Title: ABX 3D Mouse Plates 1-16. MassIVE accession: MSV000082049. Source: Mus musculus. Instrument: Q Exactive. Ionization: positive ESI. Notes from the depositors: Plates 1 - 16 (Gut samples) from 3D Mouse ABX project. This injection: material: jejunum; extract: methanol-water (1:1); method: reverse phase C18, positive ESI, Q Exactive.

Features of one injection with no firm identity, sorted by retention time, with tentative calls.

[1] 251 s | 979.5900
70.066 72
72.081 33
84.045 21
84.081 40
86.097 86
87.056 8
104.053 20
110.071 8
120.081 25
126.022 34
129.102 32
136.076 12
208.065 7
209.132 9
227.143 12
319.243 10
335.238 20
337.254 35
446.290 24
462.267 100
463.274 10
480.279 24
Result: Small ions: 136.076 C8H10NO+, 129.102 C6H13N2O+, 120.081 C8H10N+, 110.071 C5H8N3+, 87.056 C3H7N2O+, 86.097 C5H12N+, 84.081 C5H10N+, 84.045 C4H6NO+, 72.081 C4H10N+, 70.066 C4H8N+. Formula: undetermined. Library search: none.

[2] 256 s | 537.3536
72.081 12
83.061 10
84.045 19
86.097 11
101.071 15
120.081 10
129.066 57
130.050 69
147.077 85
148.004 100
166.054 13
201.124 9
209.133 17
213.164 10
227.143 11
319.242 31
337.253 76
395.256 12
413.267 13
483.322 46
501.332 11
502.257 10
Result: [M+H]+ of C29H48N2O7; probably Gln-CA, CC(CCC(=O)NC(CCC(N)=O)C(=O)O)C1CCC2C3C(O)CC4CC(O)CCC4(C)C3CC(O)C12C or a near isomer. Likely class: Steroids and steroid derivatives. Estimated probability 0.85.
Structure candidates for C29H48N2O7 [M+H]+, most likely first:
- Gln-CA, CC(CCC(=O)NC(CCC(N)=O)C(=O)O)C1CCC2C3C(O)CC4CC(O)CCC4(C)C3CC(O)C12C, p=0.21
- something else, p=0.79
Fragment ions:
- 72.081: C4H10N+
- 83.061: C4H7N2+
- 84.045: C4H6NO+
- 86.097: C5H12N+
- 101.071: C4H9N2O+
- 120.081: C8H10N+
- 129.066: C5H9N2O2+
- 130.050: C5H8NO3+
- 147.077: C5H11N2O3+
- 166.054: C11H6N2+•
- 201.124: C9H17N2O3+
- 209.133: C16H17+
- 213.164: C16H21+
- 227.143: C16H19O+
- 395.256: C21H35N2O5+
- 483.322: C29H43N2O4+
- 501.332: C29H45N2O5+

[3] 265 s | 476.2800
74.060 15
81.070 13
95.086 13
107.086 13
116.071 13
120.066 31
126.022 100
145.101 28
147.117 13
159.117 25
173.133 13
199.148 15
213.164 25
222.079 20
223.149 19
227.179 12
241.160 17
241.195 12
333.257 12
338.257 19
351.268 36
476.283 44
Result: Small ions: 173.133 C13H17+, 159.117 C12H15+, 147.117 C11H15+, 145.101 C11H13+, 120.066 C4H10NO3+, 116.071 C5H10NO2+, 107.086 C8H11+, 95.086 C7H11+, 81.070 C6H9+, 74.060 C3H8NO+. Formula candidates: C22H42N3O6S+ (100% of fragment height). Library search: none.

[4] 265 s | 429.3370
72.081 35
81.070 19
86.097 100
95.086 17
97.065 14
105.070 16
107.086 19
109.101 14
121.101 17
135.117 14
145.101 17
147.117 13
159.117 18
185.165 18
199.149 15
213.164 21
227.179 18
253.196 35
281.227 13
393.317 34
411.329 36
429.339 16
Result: Losses from the precursor: 2 H2O to 393.317. Small ions: 159.117 C12H15+, 147.117 C11H15+, 145.101 C11H13+, 135.117 C10H15+, 121.101 C9H13+, 109.101 C8H13+, 107.086 C8H11+, 105.070 C8H9+, 97.065 C6H9O+, 95.086 C7H11+, 86.097 C5H12N+, 81.070 C6H9+, 72.081 C4H10N+. Formula: undetermined. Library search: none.

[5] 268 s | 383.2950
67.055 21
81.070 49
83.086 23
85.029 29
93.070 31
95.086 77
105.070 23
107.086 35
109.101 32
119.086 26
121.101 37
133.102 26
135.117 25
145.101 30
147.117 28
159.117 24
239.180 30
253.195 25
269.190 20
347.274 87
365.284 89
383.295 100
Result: Losses from the precursor: H2O to 365.284, 2 H2O to 347.274. Small ions: 159.117 C12H15+, 147.117 C11H15+, 145.101 C11H13+, 135.117 C10H15+, 133.102 C10H13+, 121.101 C9H13+, 119.086 C9H11+, 109.101 C8H13+, 107.086 C8H11+, 105.070 C8H9+, 95.086 C7H11+, 93.070 C7H9+, 85.029 C4H5O2+, 83.086 C6H11+, 81.070 C6H9+, 67.055 C5H7+. Formula: undetermined. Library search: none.

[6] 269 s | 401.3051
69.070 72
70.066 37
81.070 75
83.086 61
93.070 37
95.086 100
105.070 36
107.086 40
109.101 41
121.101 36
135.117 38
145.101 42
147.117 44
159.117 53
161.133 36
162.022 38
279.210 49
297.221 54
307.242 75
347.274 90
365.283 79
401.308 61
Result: Losses from the precursor: 3 H2O to 347.274. Small ions: 161.133 C12H17+, 159.117 C12H15+, 147.117 C11H15+, 145.101 C11H13+, 135.117 C10H15+, 121.101 C9H13+, 109.101 C8H13+, 107.086 C8H11+, 105.070 C8H9+, 95.086 C7H11+, 93.070 C7H9+, 83.086 C6H11+, 81.070 C6H9+, 70.066 C4H8N+, 69.070 C5H9+. Formula: undetermined. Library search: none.

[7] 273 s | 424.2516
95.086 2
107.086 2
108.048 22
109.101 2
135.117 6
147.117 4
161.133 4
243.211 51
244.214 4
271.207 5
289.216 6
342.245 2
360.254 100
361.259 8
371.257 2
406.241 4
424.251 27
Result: Ion C23H38NO4S+, likely [M+H]+ of C23H37NO4S; structure open. Estimated probability 0.74.
Fragment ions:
- 108.048: C3H10NOS+
- 135.117: C10H15+
- 147.117: C11H15+
- 161.133: C12H17+
- 243.211: C18H27+
- 271.207: C19H27O+
- 289.216: C19H29O2+
- 360.254: C22H34NO3+
- 406.241: C23H36NO3S+
- 424.251: C23H38NO4S+ precursor

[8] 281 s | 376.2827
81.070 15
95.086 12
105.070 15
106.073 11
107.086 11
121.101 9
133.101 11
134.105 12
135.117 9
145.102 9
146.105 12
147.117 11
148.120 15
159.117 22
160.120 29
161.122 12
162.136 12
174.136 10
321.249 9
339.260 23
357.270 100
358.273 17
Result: Best ion formula, uncertain: C23H38NO3+. Much of the strong signal is not assigned to this ion.

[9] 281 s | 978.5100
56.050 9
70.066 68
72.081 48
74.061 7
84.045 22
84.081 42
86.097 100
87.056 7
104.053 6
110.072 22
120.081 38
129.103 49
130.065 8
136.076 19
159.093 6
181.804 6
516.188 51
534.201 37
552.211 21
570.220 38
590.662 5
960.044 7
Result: Small ions: 136.076 C8H10NO+, 130.065 C9H8N+, 129.103 C6H13N2O+, 120.081 C8H10N+, 110.072 C5H8N3+, 87.056 C3H7N2O+, 86.097 C5H12N+, 84.081 C5H10N+, 84.045 C4H6NO+, 74.061 C3H8NO+, 72.081 C4H10N+, 70.066 C4H8N+, 56.050 C3H6N+. Formula: undetermined. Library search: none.

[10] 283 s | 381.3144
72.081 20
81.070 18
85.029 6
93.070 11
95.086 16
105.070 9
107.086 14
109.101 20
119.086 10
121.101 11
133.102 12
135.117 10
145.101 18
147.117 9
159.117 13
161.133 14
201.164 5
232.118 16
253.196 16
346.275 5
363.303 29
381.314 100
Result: Composition C27H41O+; not identified further. Likely class: Steroids and steroid derivatives. Estimated probability 0.99.
Structure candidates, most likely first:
- Secalciferol, C=C1CCC(O)CC1=CC=C1CCCC2(C)C1CCC2C(C)CCC(O)C(C)(C)O as [M+H-2H2O]+, p=0.08
- C=C(C)CC=CC(C)C1CCC2C3=CC=C4CC(O)CCC4(C)C3CCC21C as [M+H]+, p=0.05
- CC(C=CC1CC1C)C1CCC2C3=CC=C4CC(O)CCC4(C)C3CCC21C as [M+H]+, p=0.04
- something else, p=0.83
Fragment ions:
- 81.070: C6H9+
- 93.070: C7H9+
- 95.086: C7H11+
- 105.070: C8H9+
- 107.086: C8H11+
- 109.101: C8H13+
- 119.086: C9H11+
- 121.101: C9H13+
- 133.102: C10H13+
- 135.117: C10H15+
- 145.101: C11H13+
- 147.117: C11H15+
- 159.117: C12H15+
- 161.133: C12H17+
- 201.164: C15H21+
- 253.196: C19H25+
- 381.314: C27H41O+ precursor

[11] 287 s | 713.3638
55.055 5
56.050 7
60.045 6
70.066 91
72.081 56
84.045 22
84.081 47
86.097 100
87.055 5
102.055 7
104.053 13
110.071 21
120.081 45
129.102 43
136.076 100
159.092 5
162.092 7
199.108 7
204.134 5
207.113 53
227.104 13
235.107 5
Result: Small ions: 136.076 C8H10NO+, 129.102 C6H13N2O+, 120.081 C8H10N+, 110.071 C5H8N3+, 102.055 C4H8NO2+, 87.055 C3H7N2O+, 86.097 C5H12N+, 84.081 C5H10N+, 84.045 C4H6NO+, 72.081 C4H10N+, 70.066 C4H8N+, 60.045 C2H6NO+, 56.050 C3H6N+. Formula: undetermined. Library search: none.

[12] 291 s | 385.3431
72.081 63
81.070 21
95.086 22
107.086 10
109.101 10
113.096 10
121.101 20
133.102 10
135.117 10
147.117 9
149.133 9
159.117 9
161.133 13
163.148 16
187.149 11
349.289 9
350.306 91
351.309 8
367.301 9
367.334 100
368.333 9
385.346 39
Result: Ion C22H45N2O3+, likely [M+H]+ of C22H44N2O3; structure open. Estimated probability 0.77.
Fragment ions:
- 72.081: C4H10N+
- 81.070: C6H9+
- 95.086: C7H11+
- 107.086: C8H11+
- 109.101: C8H13+
- 113.096: C7H13O+
- 121.101: C9H13+
- 133.102: C10H13+
- 135.117: C10H15+
- 147.117: C11H15+
- 149.133: C11H17+
- 159.117: C12H15+
- 161.133: C12H17+
- 163.148: C12H19+
- 187.149: C14H19+
- 350.306: C22H40NO2+
- 385.346: C22H45N2O3+ precursor

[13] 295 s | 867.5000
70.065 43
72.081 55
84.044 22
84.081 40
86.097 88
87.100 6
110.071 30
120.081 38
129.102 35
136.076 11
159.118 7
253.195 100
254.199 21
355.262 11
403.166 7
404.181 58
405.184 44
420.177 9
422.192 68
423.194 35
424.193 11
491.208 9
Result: Small ions: 159.118 C12H15+, 136.076 C8H10NO+, 120.081 C8H10N+, 110.071 C5H8N3+, 86.097 C5H12N+, 84.081 C5H10N+, 84.044 C4H6NO+, 72.081 C4H10N+, 70.065 C4H8N+. Formula: undetermined. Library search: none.

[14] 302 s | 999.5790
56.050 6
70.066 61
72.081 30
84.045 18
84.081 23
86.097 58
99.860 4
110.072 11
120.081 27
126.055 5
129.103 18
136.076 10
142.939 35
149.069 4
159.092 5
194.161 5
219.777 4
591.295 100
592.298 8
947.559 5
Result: Small ions: 159.092 C10H11N2+, 136.076 C8H10NO+, 129.103 C6H13N2O+, 126.055 C6H8NO2+, 120.081 C8H10N+, 110.072 C5H8N3+, 86.097 C5H12N+, 84.081 C5H10N+, 84.045 C4H6NO+, 72.081 C4H10N+, 70.066 C4H8N+, 56.050 C3H6N+. Formula: undetermined. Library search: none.

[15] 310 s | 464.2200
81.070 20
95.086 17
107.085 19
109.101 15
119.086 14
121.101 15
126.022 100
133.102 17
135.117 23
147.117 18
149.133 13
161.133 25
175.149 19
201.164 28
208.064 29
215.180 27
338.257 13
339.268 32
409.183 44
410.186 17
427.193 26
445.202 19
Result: Small ions: 161.133 C12H17+, 149.133 C11H17+, 147.117 C11H15+, 135.117 C10H15+, 133.102 C10H13+, 121.101 C9H13+, 119.086 C9H11+, 109.101 C8H13+, 107.085 C8H11+, 95.086 C7H11+, 81.070 C6H9+. Formula: undetermined. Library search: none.
